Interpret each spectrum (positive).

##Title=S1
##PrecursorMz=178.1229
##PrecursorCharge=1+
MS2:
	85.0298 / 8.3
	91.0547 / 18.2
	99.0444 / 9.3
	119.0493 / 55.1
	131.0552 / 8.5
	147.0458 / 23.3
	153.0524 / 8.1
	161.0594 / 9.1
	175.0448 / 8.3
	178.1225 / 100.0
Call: Tentative composition C11H16NO+. RT = 0.5 min

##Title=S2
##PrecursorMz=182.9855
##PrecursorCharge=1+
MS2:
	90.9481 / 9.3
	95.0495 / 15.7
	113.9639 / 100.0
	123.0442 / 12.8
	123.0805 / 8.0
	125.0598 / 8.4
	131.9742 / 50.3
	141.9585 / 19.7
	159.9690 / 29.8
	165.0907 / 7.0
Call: Reads as inorganic or metal-containing ion. A better scan would help confirm this. RT = 0.6 min

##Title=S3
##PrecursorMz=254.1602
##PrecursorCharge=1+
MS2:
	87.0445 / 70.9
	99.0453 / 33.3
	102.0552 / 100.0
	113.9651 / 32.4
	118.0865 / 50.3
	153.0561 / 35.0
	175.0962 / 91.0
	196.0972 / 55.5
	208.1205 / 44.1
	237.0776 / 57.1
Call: Tentative composition C10H24NO6+. A better scan would help confirm this. RT = 0.6 min

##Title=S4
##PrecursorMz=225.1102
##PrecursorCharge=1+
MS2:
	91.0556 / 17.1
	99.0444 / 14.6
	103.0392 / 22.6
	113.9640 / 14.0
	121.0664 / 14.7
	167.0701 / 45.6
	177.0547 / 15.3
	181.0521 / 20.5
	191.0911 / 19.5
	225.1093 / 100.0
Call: Tentative composition C10H18NaO4+. RT = 0.6 min

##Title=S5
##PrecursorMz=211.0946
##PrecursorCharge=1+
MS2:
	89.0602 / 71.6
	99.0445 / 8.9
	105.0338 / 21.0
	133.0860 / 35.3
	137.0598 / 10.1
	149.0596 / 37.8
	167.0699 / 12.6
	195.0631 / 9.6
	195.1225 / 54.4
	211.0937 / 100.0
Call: Fragments with one fitting formula: 133.0860 C6H13O3+, 99.0445 C5H7O2+, 89.0602 C4H9O2+. Possible markers: 133.0860 (polyethylene glycol unit), 89.0602 (polyethylene glycol unit). No confident formula. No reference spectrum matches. RT = 0.6 min

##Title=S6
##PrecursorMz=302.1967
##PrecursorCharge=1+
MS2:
	85.0663 / 4.3
	86.0978 / 4.2
	145.0494 / 15.2 = C6H9O4+
	151.0409 / 6.1
	162.0760 / 22.1 = C6H12NO4+
	200.1281 / 18.0 = C10H18NO3+
	202.1071 / 69.8 = C9H16NO4+
	203.0524 / 15.1
	203.1109 / 8.9
	302.1956 / 100.0 = C15H28NO5+ precursor
Call: [M+H]+ of C15H27NO5; best candidate, uncertain: CC1(C)CC(OC(=O)CCC(=O)O)CC(C)(C)N1CCO. A better scan would help confirm this. RT = 0.6 min.
Possible structures for C15H27NO5 [M+H]+ (probability): CC1(C)CC(OC(=O)CCC(=O)O)CC(C)(C)N1CCO 0.65; none of these 0.35

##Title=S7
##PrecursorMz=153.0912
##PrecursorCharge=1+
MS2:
	95.0495 / 100.0 = C6H7O+ loss of C3H6O
	97.0652 / 15.3 = C6H9O+ loss of C3H4O
	107.0494 / 19.7 = C7H7O+ loss of C2H6O
	109.0650 / 15.7 = C7H9O+ loss of C2H4O
	111.0443 / 21.9 = C6H7O2+ loss of C3H6
	111.0807 / 21.7 = C7H11O+ loss of C2H2O
	113.9638 / 60.9
	125.0598 / 14.5 = C7H9O2+ loss of C2H4
	131.9742 / 31.5
	137.0232 / 38.4
Call: Ion C9H13O2+, likely [M+H]+ of C9H12O2; structure open. RT = 0.7 min

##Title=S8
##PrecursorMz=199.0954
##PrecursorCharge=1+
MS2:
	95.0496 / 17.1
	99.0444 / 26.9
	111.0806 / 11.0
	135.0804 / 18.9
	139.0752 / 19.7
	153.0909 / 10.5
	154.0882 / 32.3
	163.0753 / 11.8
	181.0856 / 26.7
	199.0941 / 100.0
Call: Precursor loses H2O to 181.0856, 2 H2O to 163.0753, C2H4O2 to 139.0752, CH2O2 + H2O to 135.0804. Fragments with one fitting formula: 135.0804 C9H11O+, 111.0806 C7H11O+, 99.0444 C5H7O2+, 95.0496 C6H7O+. No confident formula. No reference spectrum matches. RT = 0.7 min

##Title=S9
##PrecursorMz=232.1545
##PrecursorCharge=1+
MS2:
	85.0289 / 100.0 = C4H5O2+
	86.0970 / 42.7 = C5H12N+
	94.0656 / 22.6 = C6H8N+
	95.0608 / 21.9
	99.0455 / 9.7
	173.0810 / 27.2 = C8H13O4+ loss of C3H9N
	188.1180 / 52.0
	215.0587 / 19.6
	215.0889 / 98.3
	232.1540 / 57.1 = C11H22NO4+ precursor
Call: Tentative composition C11H22NO4+. RT = 0.7 min

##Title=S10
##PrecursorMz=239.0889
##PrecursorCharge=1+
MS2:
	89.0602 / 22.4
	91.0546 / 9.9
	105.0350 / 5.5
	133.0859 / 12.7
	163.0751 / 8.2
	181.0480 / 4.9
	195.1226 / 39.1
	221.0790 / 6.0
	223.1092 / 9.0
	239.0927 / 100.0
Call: Precursor loses H2O to 221.0790. Fragments with one fitting formula: 133.0859 C6H13O3+, 89.0602 C4H9O2+. Possible markers: 133.0859 (polyethylene glycol unit), 89.0602 (polyethylene glycol unit). No confident formula. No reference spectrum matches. RT = 0.8 min

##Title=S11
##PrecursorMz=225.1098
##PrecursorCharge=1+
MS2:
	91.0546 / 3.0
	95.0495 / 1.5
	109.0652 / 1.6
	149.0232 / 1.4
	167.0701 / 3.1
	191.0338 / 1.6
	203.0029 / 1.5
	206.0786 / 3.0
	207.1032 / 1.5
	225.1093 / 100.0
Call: Tentative composition C10H18NaO4+. A better scan would help confirm this. RT = 0.8 min

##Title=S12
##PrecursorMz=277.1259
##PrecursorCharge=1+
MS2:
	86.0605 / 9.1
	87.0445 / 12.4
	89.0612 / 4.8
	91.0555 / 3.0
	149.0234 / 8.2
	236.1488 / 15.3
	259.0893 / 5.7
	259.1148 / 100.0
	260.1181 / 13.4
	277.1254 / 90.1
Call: Precursor loses H2O to 259.1148. Fragments with one fitting formula: 87.0445 C4H7O2+, 86.0605 C4H8NO+. Tentative formulas, best first: C16H21O2S+ (score 0.15, explains 30%). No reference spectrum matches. RT = 0.8 min

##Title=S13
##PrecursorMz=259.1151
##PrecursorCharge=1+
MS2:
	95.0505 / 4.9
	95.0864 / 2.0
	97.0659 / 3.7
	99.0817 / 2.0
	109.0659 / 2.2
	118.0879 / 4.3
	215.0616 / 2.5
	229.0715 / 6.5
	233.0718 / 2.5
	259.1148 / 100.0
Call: No confident formula. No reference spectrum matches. RT = 0.8 min

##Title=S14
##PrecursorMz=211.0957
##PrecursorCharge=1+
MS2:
	95.0494 / 4.2 = C6H7O+
	105.0338 / 12.2 = C7H5O+
	125.0600 / 5.8 = C7H9O2+ loss of C4H6O2
	149.0596 / 26.8 = C9H9O2+ loss of C2H6O2
	151.0388 / 6.4 = C8H7O3+ loss of C3H8O
	167.0701 / 100.0 = C9H11O3+ loss of C2H4O
	168.0737 / 11.3
	189.0440 / 4.0
	193.0851 / 4.1 = C11H13O3+ loss of H2O
	211.0940 / 28.6
Call: Ion C11H15O4+, likely [M+H]+ of C11H14O4; structure open. A better scan would help confirm this. RT = 0.8 min

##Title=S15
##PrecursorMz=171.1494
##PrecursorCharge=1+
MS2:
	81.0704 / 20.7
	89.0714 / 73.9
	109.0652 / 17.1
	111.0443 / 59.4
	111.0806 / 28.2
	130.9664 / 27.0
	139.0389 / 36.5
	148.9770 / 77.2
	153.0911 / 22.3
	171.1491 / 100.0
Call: Composition C9H19N2O+; not identified further. A better scan would help confirm this. RT = 0.9 min

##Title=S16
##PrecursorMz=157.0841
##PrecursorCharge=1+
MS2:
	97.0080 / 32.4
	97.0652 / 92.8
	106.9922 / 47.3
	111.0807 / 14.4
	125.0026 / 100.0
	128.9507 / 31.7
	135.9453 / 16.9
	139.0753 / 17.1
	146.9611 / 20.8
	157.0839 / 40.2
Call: Tentative composition C6H14NaO3+. This spectrum alone may not be enough to confirm it. Some main peaks are unassigned, so the spectrum may be mixed. RT = 0.9 min

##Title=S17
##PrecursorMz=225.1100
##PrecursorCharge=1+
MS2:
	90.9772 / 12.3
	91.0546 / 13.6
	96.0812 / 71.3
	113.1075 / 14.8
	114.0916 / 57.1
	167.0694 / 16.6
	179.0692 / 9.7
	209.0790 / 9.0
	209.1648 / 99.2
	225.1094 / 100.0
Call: Tentative composition C10H18NaO4+. Some main peaks are unassigned, so the spectrum may be mixed. RT = 0.9 min

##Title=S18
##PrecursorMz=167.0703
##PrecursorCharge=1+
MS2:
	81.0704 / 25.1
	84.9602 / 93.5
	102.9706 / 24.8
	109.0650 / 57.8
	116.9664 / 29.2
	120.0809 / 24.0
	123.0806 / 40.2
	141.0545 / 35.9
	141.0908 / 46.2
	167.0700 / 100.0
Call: Precursor loses CO2 to 123.0806, C3H2O3 to 81.0704. Fragments with one fitting formula: 141.0545 C7H9O3+, 123.0806 C8H11O+, 109.0650 C7H9O+, 81.0704 C6H9+. No confident formula. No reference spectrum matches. RT = 0.9 min

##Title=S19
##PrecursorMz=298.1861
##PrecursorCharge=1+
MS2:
	87.0446 / 40.0 = C4H7O2+
	89.0602 / 12.5 = C4H9O2+
	102.0554 / 9.4
	103.0393 / 27.7 = C4H7O3+
	131.0703 / 15.2 = C6H11O3+
	133.0861 / 11.4 = C6H13O3+
	219.1222 / 12.1 = C10H19O5+ loss of C2H9NO2
	235.1174 / 100.0 = C10H19O6+ loss of C2H9NO
	236.1208 / 12.8
	298.1864 / 14.9 = C12H28NO7+ precursor
Call: Tentative composition C12H28NO7+. RT = 0.9 min

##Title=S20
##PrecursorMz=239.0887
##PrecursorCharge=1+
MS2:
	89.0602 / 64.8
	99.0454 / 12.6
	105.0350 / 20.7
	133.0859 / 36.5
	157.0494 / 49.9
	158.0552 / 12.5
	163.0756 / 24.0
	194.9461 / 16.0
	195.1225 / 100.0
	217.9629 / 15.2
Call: Fragments with one fitting formula: 133.0859 C6H13O3+, 89.0602 C4H9O2+. Possible markers: 133.0859 (polyethylene glycol unit), 89.0602 (polyethylene glycol unit). No confident formula. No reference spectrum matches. RT = 0.9 min

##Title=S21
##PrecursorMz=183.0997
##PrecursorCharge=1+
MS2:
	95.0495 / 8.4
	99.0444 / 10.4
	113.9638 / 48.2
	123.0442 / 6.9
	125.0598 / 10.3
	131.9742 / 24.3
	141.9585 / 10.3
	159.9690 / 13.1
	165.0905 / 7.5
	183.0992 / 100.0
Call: Precursor loses H2O to 165.0905. Fragments with one fitting formula: 125.0598 C7H9O2+, 123.0442 C7H7O2+. No confident formula. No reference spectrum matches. RT = 0.9 min

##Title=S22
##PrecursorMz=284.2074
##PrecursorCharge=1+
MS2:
	89.0602 / 61.4 = C4H9O2+
	90.0636 / 4.9
	133.0860 / 50.5 = C6H13O3+
	134.0911 / 3.8
	151.0986 / 5.2
	177.1120 / 9.4
	195.1254 / 4.5
	217.0780 / 6.5
	239.1486 / 100.0 = C10H23O6+ loss of C2H7N
	240.1521 / 14.5
Call: [M+NH4]+ of C12H26O6; best candidate, uncertain: 3,6,9,12,15-Pentaoxaheptadecan-1-ol, CCOCCOCCOCCOCCOCCO. Class: Organooxygen compounds. RT = 0.9 min.
Possible structures for C12H26O6 [M+NH4]+ (probability): 3,6,9,12,15-Pentaoxaheptadecan-1-ol, CCOCCOCCOCCOCCOCCO 0.54; none of these 0.46

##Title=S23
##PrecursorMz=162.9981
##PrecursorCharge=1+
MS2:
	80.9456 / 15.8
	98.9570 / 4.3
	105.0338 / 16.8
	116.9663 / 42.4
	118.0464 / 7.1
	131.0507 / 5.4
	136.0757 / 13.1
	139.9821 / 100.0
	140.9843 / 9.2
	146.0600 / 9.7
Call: Reads as inorganic or metal-containing ion. RT = 0.9 min

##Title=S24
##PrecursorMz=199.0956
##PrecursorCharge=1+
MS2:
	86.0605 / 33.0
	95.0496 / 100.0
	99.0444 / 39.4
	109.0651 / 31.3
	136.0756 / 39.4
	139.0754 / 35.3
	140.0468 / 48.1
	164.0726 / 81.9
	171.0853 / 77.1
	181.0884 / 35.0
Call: Composition C10H15O4+; not identified further. A better scan would help confirm this. RT = 0.9 min

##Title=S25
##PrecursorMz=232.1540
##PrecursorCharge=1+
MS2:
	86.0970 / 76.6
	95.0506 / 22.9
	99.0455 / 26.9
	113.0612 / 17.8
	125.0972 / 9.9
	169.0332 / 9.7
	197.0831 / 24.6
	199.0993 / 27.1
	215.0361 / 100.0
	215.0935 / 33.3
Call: Composition C11H22NO4+; not identified further. A better scan would help confirm this. RT = 0.9 min

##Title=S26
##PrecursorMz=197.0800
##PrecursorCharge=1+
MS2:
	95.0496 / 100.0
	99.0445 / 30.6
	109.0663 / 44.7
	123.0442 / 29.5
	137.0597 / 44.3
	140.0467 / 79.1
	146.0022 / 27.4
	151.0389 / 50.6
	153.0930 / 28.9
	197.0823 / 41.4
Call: Composition C10H13O4+; not identified further. A better scan would help confirm this. RT = 1.0 min

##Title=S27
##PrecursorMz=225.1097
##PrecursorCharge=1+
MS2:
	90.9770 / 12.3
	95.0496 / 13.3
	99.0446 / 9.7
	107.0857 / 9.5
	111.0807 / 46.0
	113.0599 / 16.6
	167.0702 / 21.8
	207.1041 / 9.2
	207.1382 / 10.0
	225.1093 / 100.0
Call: Tentative composition C10H18NaO4+. A better scan would help confirm this. RT = 1.0 min

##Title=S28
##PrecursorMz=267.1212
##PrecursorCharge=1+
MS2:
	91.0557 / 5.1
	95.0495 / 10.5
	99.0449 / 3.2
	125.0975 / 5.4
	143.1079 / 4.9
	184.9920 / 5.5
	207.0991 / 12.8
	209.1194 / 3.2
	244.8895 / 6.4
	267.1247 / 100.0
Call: Fragments with one fitting formula: 95.0495 C6H7O+. No confident formula. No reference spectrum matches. RT = 1.0 min

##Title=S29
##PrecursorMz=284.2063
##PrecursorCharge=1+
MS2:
	89.0601 / 57.4 = C4H9O2+
	90.0635 / 3.3
	133.0858 / 52.3 = C6H13O3+
	134.0892 / 4.0
	151.0962 / 4.9 = C6H15O4+
	177.1118 / 8.9
	195.1223 / 3.5
	239.1485 / 100.0 = C10H23O6+ loss of C2H7N
	240.1519 / 14.9
	284.2054 / 2.7 = C12H30NO6+ precursor
Call: [M+NH4]+ of C12H26O6; best candidate, uncertain: 3,6,9,12,15-Pentaoxaheptadecan-1-ol, CCOCCOCCOCCOCCOCCO. Class: Organooxygen compounds. RT = 1.0 min.
Possible structures for C12H26O6 [M+NH4]+ (probability): 3,6,9,12,15-Pentaoxaheptadecan-1-ol, CCOCCOCCOCCOCCOCCO 0.55; none of these 0.45

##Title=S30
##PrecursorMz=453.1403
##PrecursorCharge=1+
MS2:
	123.0443 / 45.8 = C7H7O2+
	124.0483 / 6.1
	139.0388 / 100.0 = C7H7O3+
	140.0438 / 13.3
	140.0695 / 7.8
	147.0441 / 15.2 = C9H7O2+
	165.0543 / 23.0 = C9H9O3+
	181.0509 / 4.3
	291.0860 / 34.8 = C15H15O6+
	292.0928 / 3.9
Call: [M+H]+ of C21H24O11; a weak lead is Catechin 7-O-glucopyranoside, OCC1OC(Oc2cc(O)c3c(c2)OC(c2ccc(O)c(O)c2)C(O)C3)C(O)C(O)C1O or something close to it. Class: Flavonoids. RT = 1.0 min.
Possible structures for C21H24O11 [M+H]+ (probability): Catechin 7-O-glucopyranoside, OCC1OC(Oc2cc(O)c3c(c2)OC(c2ccc(O)c(O)c2)C(O)C3)C(O)C(O)C1O 0.50; Catechin-5-O-glucoside, OCC1OC(Oc2cc(O)cc3c2CC(O)C(c2ccc(O)c(O)c2)O3)C(O)C(O)C1O 0.17; Catechin 4'-O-glucopyranoside, OCC1OC(Oc2ccc(C3Oc4cc(O)cc(O)c4CC3O)cc2O)C(O)C(O)C1O 0.07; Catechin 3'-glucoside, OCC1OC(Oc2cc(C3Oc4cc(O)cc(O)c4CC3O)ccc2O)C(O)C(O)C1O 0.05; none of these 0.21

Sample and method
Source given for the study: drinking fountain
Acquired on: Q Exactive
Preparation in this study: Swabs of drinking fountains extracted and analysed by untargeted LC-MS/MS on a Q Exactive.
Setting: public drinking fountain
Material: drinking fountain swab
Project: Wide MS Course Human Habitat Group 5
